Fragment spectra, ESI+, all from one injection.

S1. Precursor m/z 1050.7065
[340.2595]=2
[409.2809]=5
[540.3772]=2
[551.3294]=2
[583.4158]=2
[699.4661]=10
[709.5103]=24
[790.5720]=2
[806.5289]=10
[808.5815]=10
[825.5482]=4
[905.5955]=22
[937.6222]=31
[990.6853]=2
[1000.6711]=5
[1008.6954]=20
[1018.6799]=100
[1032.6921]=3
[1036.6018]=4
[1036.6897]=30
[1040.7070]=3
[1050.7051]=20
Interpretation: Best ion formula, uncertain: C54H96N7O13+. Likely class: Peptidomimetics. Estimated probability 0.84. RT 612 s.
Chance of each structure for C54H95N7O13 [M+H]+: CCC(C)CCCCCCCCC1CC(=O)NC(CCC(=O)OC)C(=O)NC(CC(C)C)C(=O)NC(CC(C)C)C(=O)NC(C(C)C)C(=O)NC(CC(=O)O)C(=O)NC(CC(C)C)C(=O)NC(CC(C)C)C(=O)O1: 4%; COC(=O)CCC1NC(=O)CC(CCCCCCCCC(C)C)OC(=O)C(CC(C)C)NC(=O)C(CC(C)C)NC(=O)C(CC(=O)OC)NC(=O)C(C(C)C)NC(=O)C(CC(C)C)NC(=O)C(CC(C)C)NC1=O: 4%; Daitocidin B1, CCCCCCCCCCCCC1CC(O)=NC(CCC(=O)O)C(O)=NC(CC(C)C)C(O)=NC(CC(C)C)C(O)=NC(CC(C)C)C(O)=NC(CC(=O)O)C(O)=NC(CC(C)C)C(O)=NC(C(C)CC)C(=O)O1: 3%; none of these: 89%
Assigned peaks: 1050.7051 precursor; 1036.6897 C53H94N7O13+ loss of CH2; 1018.6799 C53H92N7O12+ loss of CH4O; 1008.6954 C52H94N7O12+ loss of C2H2O; 1000.6711 C53H90N7O11+ loss of CH6O2; 806.5289 C42H72N5O10+

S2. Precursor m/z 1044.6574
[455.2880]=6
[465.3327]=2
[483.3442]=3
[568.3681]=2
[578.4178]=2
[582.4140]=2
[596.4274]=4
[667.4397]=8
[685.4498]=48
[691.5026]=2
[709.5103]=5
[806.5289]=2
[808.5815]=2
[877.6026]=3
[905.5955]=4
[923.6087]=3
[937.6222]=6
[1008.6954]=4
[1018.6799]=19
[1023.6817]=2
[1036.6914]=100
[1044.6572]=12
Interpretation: Best ion formula, uncertain: C52H91N7NaO13+. Some main peaks are unassigned, so the spectrum may be mixed. RT 611 s.

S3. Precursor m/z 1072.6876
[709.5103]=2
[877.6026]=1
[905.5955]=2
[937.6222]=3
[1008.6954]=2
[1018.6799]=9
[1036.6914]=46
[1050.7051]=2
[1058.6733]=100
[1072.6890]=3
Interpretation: Best ion formula, uncertain: C54H95N7NaO13+. Estimated probability 0.59. RT 612 s.
Assigned peaks: 1072.6890 precursor; 1058.6733 C53H93N7NaO13+ loss of CH2

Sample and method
Source: Bacillus
MS platform: Waters Vion IMS QTof
Material: fermentation broth supernatant
Extract: ethyl acetate
Strain: Bacillus phylogenetic group B2
This injection: chromatography: Reversed phase; ACQUITY UPLC BEH C18 (50 x 2.1mm,1.7um)
Study: Metabolomics and Molecular Networking-Guided Screening of Bacillus-Derived Bioactive Compounds Against a Highly Lethal Vibrio Species
Repository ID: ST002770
